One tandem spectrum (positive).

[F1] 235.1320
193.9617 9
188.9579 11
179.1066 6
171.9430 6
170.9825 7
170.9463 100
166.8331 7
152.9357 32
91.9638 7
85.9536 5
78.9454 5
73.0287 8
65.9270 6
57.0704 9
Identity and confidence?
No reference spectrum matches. No confident formula. Small ions: 73.0287 C3H5O2+, 57.0704 C4H9+. RT 7.6 min.

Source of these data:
Organism or sample type: Homo sapiens
Mass spectrometer: Q Exactive
Study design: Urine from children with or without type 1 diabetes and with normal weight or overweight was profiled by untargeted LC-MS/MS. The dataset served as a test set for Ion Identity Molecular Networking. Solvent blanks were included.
Method: C18 RP-UHPLC, positive mode, Q Exactive
Material: urine
Title: IIN - Seed Urine Data
Tags: Urine, Diabetes, Human
